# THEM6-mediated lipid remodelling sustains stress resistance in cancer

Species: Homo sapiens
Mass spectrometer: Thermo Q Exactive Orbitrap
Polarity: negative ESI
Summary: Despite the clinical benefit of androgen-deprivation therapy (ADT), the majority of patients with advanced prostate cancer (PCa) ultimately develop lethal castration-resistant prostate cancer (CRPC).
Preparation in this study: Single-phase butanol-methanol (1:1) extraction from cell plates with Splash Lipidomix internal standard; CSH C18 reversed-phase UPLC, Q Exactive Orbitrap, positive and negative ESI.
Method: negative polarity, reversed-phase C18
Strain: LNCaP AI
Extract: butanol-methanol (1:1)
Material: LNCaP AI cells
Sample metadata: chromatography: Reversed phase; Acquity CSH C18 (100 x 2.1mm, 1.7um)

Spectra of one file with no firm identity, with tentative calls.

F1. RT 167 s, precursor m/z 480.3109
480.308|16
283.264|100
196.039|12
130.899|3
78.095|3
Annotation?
Likely the lipid LPE 18:0 (C23H48NO7P, [M-H]-).

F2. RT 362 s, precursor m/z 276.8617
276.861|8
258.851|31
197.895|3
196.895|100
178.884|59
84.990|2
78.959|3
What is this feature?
Reads as inorganic or metal-containing ion.

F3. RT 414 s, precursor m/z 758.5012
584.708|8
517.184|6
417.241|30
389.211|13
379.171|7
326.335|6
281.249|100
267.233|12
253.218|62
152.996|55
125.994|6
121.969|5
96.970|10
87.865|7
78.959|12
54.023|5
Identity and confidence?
C40H73NO10P-; most likely C40H74NO10P as [M-H]-. No structure assigned. Likely class: Glycerophospholipids.

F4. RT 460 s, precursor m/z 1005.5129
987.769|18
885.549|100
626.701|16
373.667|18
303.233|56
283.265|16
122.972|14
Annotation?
Tentative composition C49H83O17P2-.
Ranked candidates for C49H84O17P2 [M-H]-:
CCCCCC=CCC=CCCCCCCCCCC(=O)OC(COC(=O)CCCC=CCC=CCC=CCC=CCCCC(C)O)COP(=O)(O)OC1C(O)C(O)C(O)C(OP(=O)(O)O)C1O (0.11)
CCC=CCC1OC1CC=CCC=CCC=CCC=CCCC(=O)OC(COC(=O)CCCCCCCCCCCCCCCCC)COP(=O)(O)OC1C(O)C(O)C(O)C(OP(=O)(O)O)C1O (0.05)
none of these (0.84)

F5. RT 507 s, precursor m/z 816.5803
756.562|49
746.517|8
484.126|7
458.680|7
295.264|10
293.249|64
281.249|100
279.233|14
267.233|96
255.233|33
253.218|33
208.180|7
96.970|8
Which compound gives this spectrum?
Tentative composition C44H83NO10P-.

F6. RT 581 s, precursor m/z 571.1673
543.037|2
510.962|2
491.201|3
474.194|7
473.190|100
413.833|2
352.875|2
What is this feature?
Candidate ion formulas, none certain: C18H36O18P- (56% of fragment height). Precursor loses H3PO4 to 473.190.

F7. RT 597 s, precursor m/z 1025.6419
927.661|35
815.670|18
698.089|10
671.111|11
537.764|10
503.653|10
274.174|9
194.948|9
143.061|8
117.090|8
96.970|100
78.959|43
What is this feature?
Precursor loses H3PO4 to 927.661.

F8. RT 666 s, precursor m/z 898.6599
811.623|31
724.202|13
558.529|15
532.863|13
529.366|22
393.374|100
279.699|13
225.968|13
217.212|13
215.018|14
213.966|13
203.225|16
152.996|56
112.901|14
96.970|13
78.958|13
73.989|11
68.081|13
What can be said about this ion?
C50H93NO10P-; most likely C50H94NO10P as [M-H]-. No structure assigned. Likely class: Glycerophospholipids.

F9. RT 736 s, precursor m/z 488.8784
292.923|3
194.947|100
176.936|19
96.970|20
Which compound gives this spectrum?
Reads as inorganic or metal-containing ion.

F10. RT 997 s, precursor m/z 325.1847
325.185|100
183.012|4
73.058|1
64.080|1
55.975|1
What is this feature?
Tentative composition C18H29O3S-.
Ranked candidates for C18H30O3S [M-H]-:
Dodecylbenzenesulfonic acid, CCCCCCCCCCCCc1ccc(S(=O)(=O)O)cc1 (0.30)
4-dodecan-3-ylbenzenesulfonic acid, CCCCCCCCCC(CC)c1ccc(S(=O)(=O)O)cc1 (0.04)
none of these (0.66)

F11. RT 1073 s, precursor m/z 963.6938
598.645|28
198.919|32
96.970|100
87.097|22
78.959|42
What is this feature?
A weak lead: PI 43:0, C52H101O13P, [M-H]-.

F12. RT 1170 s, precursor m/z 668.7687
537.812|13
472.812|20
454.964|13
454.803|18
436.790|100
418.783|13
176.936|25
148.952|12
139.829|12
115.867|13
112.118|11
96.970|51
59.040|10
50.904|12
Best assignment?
Reads as inorganic or metal-containing ion.
